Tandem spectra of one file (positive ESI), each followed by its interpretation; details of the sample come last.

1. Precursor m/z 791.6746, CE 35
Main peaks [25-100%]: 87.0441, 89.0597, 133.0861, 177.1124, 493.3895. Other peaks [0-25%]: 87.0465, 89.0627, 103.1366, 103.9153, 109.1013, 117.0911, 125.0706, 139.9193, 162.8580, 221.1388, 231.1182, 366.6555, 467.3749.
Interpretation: By mass alone: 117.0911 C6H13O2+, 109.1013 C8H13+, 89.0597 C4H9O2+, 87.0441 C4H7O2+. The spectrum may be mixed. RT = 9.5 min

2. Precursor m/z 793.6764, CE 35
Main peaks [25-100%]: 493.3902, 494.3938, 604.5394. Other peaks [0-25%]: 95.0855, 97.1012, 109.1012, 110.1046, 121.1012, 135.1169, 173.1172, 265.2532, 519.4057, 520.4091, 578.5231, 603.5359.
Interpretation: Ion formula C48H90NO7+; adduct and structure open. What was isolated is the M+1 isotope of that ion. RT = 9.5 min

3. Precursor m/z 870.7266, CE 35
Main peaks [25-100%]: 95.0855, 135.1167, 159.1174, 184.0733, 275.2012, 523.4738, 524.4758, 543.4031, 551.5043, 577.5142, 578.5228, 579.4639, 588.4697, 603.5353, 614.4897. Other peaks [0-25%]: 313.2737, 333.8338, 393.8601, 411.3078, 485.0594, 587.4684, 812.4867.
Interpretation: By mass alone: 159.1174 C12H15+, 135.1167 C10H15+, 95.0855 C7H11+. RT = 9.5 min

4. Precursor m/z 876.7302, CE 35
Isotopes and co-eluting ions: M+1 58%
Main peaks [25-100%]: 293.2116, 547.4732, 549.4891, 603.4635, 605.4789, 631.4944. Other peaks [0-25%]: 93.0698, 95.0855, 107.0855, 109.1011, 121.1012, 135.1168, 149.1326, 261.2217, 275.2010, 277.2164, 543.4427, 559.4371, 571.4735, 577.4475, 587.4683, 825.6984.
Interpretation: Best ion formula, uncertain: C53H98NO8+. RT = 9.5 min.
Annotated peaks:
- 93.0698 = C7H9+
- 95.0855 = C7H11+
- 107.0855 = C8H11+
- 109.1011 = C8H13+
- 121.1012 = C9H13+
- 135.1168 = C10H15+
- 149.1326 = C11H17+
- 261.2217 = C18H29O+
- 275.2010 = C18H27O2+
- 277.2164 = C18H29O2+
- 293.2116 = C18H29O3+
- 543.4427 = C35H59O4+
- 547.4732 = C35H63O4+
- 549.4891 = C35H65O4+
- 559.4371 = C35H59O5+
- 571.4735 = C37H63O4+
- 577.4475 = C35H61O6+
- 587.4683 = C37H63O5+
- 603.4635 = C37H63O6+
- 605.4789 = C37H65O6+
- 631.4944 = C39H67O6+

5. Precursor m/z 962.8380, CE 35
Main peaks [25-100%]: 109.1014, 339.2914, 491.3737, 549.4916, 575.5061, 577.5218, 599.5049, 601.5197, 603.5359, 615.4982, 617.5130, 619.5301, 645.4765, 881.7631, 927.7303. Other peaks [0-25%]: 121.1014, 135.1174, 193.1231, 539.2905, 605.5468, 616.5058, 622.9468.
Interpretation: By mass alone: 135.1174 C10H15+, 121.1014 C9H13+, 109.1014 C8H13+. RT = 9.5 min

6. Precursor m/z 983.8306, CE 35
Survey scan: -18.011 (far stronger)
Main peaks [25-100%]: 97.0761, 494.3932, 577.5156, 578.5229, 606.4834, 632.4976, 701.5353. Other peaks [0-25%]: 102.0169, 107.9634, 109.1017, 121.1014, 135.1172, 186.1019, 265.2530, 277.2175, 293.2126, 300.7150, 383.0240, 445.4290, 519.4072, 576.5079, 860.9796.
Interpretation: By mass alone: 135.1172 C10H15+, 121.1014 C9H13+, 109.1017 C8H13+, 97.0761 C5H9N2+. RT = 9.5 min

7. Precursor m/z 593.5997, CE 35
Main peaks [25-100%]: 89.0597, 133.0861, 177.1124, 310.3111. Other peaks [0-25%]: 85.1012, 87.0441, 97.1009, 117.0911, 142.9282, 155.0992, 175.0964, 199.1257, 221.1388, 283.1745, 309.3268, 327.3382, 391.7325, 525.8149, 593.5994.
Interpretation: [M+H]+ of C38H76N2O2; a weak lead is CCCCCCCCCCCCCCCCCC(=O)NCCNC(=O)CCCCCCCCCCCCCCCCC or something close to it. Likely class: Fatty Acyls. Estimated probability 0.63. The spectrum may be mixed. RT = 9.6 min.
Annotated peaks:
- 85.1012 = C6H13+
- 87.0441 = C4H7O2+
- 97.1009 = C7H13+
- 117.0911 = C6H13O2+
- 309.3268 = C20H41N2+
- 310.3111 = C20H40NO+
- 327.3382 = C20H43N2O+
- 593.5994 = precursor
Possible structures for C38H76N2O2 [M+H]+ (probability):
- CCCCCCCCCCCCCCCCCC(=O)NCCNC(=O)CCCCCCCCCCCCCCCCC 63%
- none of these 37%

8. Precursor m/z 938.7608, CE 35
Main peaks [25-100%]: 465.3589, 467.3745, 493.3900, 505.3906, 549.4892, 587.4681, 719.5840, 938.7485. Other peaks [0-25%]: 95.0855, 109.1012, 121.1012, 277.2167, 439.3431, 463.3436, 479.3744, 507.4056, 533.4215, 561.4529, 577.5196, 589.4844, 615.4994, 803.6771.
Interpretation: By mass alone: 121.1012 C9H13+, 109.1012 C8H13+, 95.0855 C7H11+. The spectrum may be mixed. RT = 9.6 min

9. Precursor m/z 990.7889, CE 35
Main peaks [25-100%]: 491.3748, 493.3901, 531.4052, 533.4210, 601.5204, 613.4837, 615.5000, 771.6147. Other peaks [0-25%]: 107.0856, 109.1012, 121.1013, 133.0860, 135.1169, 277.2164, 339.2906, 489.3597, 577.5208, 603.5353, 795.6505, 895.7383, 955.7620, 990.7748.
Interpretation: By mass alone: 135.1169 C10H15+, 121.1013 C9H13+, 109.1012 C8H13+, 107.0856 C8H11+. The spectrum may be mixed. RT = 9.6 min

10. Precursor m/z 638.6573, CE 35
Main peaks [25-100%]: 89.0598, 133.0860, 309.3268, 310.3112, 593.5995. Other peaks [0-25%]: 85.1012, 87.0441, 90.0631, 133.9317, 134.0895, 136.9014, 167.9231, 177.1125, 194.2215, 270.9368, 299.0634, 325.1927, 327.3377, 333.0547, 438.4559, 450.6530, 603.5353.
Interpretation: Losses from the precursor: C2H7N to 593.5995. By mass alone: 89.0598 C4H9O2+, 87.0441 C4H7O2+, 85.1012 C6H13+. The spectrum may be mixed. RT = 9.6 min

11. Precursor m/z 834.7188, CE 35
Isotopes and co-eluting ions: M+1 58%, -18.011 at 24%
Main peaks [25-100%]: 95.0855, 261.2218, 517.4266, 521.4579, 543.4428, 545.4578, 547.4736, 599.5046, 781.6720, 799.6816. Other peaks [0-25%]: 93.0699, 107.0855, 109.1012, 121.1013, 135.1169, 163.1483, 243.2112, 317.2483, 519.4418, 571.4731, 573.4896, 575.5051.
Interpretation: Best ion formula, uncertain: C51H96NO7+. RT = 9.6 min.
Annotated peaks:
- 93.0699 = C7H9+
- 95.0855 = C7H11+
- 107.0855 = C8H11+
- 109.1012 = C8H13+
- 121.1013 = C9H13+
- 135.1169 = C10H15+
- 163.1483 = C12H19+
- 243.2112 = C18H27+
- 261.2218 = C18H29O+
- 317.2483 = C21H33O2+
- 517.4266 = C33H57O4+
- 519.4418 = C33H59O4+
- 521.4579 = C33H61O4+
- 545.4578 = C35H61O4+
- 547.4736 = C35H63O4+
- 573.4896 = C37H65O4+
- 575.5051 = C37H67O4+
- 781.6720 = C51H89O5+ (loss of 2 H2O + NH3)
- 799.6816 = C51H91O6+ (loss of H2O + NH3)

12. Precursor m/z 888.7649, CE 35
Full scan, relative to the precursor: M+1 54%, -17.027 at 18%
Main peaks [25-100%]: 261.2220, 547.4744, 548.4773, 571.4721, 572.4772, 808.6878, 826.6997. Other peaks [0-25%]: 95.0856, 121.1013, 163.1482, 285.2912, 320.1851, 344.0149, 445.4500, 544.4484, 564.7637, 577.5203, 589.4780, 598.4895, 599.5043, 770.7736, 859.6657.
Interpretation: Best ion formula, uncertain: C55H102NO7+. A better scan would help confirm this. RT = 9.6 min

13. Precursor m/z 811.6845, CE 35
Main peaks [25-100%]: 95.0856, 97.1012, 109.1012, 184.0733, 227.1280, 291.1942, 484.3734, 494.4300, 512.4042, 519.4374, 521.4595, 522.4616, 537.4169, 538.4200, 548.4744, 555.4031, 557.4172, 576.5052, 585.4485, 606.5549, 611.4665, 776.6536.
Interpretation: By mass alone: 109.1012 C8H13+, 97.1012 C7H13+, 95.0856 C7H11+. The spectrum may be mixed. RT = 9.6 min

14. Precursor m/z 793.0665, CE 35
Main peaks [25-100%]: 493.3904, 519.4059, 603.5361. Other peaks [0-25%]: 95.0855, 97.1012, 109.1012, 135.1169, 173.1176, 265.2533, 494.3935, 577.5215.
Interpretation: By mass alone: 135.1169 C10H15+, 109.1012 C8H13+. The spectrum may be mixed. RT = 9.6 min

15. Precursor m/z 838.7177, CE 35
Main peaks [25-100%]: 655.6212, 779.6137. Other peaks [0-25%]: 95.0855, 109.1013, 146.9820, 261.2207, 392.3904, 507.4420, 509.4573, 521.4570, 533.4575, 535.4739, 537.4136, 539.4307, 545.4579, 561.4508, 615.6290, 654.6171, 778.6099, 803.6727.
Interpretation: Best ion formula, uncertain: C50H96NO8+. A better scan would help confirm this. RT = 9.6 min

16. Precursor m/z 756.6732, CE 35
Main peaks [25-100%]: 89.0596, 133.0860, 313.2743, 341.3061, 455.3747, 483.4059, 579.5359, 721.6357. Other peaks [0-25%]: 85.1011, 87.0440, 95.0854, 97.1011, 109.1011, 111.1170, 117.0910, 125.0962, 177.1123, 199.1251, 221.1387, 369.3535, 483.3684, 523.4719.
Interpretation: Best ion formula, uncertain: C45H90NO7+. The spectrum may be mixed. RT = 9.6 min.
Annotated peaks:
- 85.1011 = C6H13+
- 87.0440 = C4H7O2+
- 95.0854 = C7H11+
- 97.1011 = C7H13+
- 109.1011 = C8H13+
- 111.1170 = C8H15+
- 117.0910 = C6H13O2+
- 313.2743 = C19H37O3+
- 341.3061 = C21H41O3+
- 455.3747 = C27H51O5+
- 483.4059 = C29H55O5+
- 523.4719 = C33H63O4+
- 579.5359 = C37H71O4+
- 721.6357 = C45H85O6+ (loss of H2O + NH3)

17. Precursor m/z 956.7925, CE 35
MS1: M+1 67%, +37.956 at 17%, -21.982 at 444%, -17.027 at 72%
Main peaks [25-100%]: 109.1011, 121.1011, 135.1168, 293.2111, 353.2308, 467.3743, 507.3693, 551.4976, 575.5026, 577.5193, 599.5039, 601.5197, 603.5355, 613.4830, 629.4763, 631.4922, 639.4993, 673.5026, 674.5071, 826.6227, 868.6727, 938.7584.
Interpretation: Best ion formula, uncertain: C59H106NO8+. RT = 9.6 min.
Annotated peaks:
- 109.1011 = C8H13+
- 121.1011 = C9H13+
- 135.1168 = C10H15+
- 293.2111 = C18H29O3+
- 467.3743 = C28H51O5+
- 507.3693 = C30H51O6+
- 575.5026 = C37H67O4+
- 577.5193 = C37H69O4+
- 599.5039 = C39H67O4+
- 601.5197 = C39H69O4+
- 603.5355 = C39H71O4+
- 613.4830 = C39H65O5+
- 629.4763 = C39H65O6+
- 631.4922 = C39H67O6+
- 639.4993 = C41H67O5+
- 673.5026 = C41H69O7+
- 938.7584 = C59H102O8+•

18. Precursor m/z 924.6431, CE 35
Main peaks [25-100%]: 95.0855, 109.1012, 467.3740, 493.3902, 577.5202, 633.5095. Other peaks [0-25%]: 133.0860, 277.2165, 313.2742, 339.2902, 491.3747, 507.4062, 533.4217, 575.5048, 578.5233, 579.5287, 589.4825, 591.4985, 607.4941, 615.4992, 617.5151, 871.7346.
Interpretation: By mass alone: 109.1012 C8H13+, 95.0855 C7H11+. The spectrum may be mixed. RT = 9.6 min

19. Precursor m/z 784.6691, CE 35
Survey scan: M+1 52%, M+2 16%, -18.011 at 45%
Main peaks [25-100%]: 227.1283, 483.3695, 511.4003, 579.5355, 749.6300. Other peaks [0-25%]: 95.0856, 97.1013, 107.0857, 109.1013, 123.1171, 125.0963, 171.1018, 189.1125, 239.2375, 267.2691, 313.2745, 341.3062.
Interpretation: Best ion formula, uncertain: C46H90NO8+. RT = 9.6 min.
Annotated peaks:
- 95.0856 = C7H11+
- 97.1013 = C7H13+
- 107.0857 = C8H11+
- 109.1013 = C8H13+
- 125.0963 = C8H13O+
- 171.1018 = C9H15O3+
- 189.1125 = C9H17O4+
- 227.1283 = C12H19O4+
- 239.2375 = C16H31O+
- 313.2745 = C19H37O3+
- 341.3062 = C21H41O3+
- 483.3695 = C28H51O6+
- 511.4003 = C30H55O6+
- 579.5355 = C37H71O4+
- 749.6300 = C46H85O7+ (loss of H2O + NH3)

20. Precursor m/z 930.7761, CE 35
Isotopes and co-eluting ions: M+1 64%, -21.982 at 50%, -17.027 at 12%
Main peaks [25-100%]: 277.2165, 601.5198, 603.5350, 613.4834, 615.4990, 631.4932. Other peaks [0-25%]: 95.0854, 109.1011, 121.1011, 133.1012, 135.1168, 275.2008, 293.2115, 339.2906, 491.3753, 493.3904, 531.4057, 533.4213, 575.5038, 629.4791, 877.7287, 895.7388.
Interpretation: Best ion formula, uncertain: C57H104NO8+. RT = 9.6 min.
Annotated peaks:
- 95.0854 = C7H11+
- 109.1011 = C8H13+
- 121.1011 = C9H13+
- 135.1168 = C10H15+
- 275.2008 = C18H27O2+
- 277.2165 = C18H29O2+
- 293.2115 = C18H29O3+
- 339.2906 = C21H39O3+
- 493.3904 = C30H53O5+
- 531.4057 = C33H55O5+
- 533.4213 = C33H57O5+
- 575.5038 = C37H67O4+
- 601.5198 = C39H69O4+
- 603.5350 = C39H71O4+
- 613.4834 = C39H65O5+
- 615.4990 = C39H67O5+
- 629.4791 = C39H65O6+
- 631.4932 = C39H67O6+
- 877.7287 = C57H97O6+ (loss of 2 H2O + NH3)
- 895.7388 = C57H99O7+ (loss of H2O + NH3)

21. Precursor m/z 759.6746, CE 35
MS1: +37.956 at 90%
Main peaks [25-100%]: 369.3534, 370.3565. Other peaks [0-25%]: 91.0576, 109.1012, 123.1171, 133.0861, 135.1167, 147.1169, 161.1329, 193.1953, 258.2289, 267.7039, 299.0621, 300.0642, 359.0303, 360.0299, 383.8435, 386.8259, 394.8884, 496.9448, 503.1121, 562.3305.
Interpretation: By mass alone: 161.1329 C12H17+, 147.1169 C11H15+, 135.1167 C10H15+, 123.1171 C9H15+, 109.1012 C8H13+. RT = 9.7 min

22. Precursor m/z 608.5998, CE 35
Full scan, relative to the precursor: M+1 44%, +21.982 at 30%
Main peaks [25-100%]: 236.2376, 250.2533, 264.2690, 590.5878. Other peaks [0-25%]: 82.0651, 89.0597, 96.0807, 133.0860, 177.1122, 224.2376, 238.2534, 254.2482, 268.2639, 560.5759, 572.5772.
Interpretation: Likely formula C39H77NO3 ([M+H]+, ion C39H78NO3+). Likely class: Sphingolipids. Estimated probability 0.91. RT = 9.7 min.
Annotated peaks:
- 82.0651 = C5H8N+
- 224.2376 = C15H30N+
- 236.2376 = C16H30N+
- 238.2534 = C16H32N+
- 250.2533 = C17H32N+
- 254.2482 = C16H32NO+
- 264.2690 = C18H34N+
- 268.2639 = C17H34NO+
- 572.5772 = C39H74NO+ (loss of 2 H2O)
- 590.5878 = C39H76NO2+ (loss of H2O)

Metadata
Species: Homo sapiens
MS platform: Obitrap ID-X Tribrid
Run details: time: 2-10 days (fresh, pre-placement); clinical group: deceased body donor; method: reversed-phase C18, positive ESI, lipidomics; material: tibial bone; decomposition stage: Fresh
Dataset: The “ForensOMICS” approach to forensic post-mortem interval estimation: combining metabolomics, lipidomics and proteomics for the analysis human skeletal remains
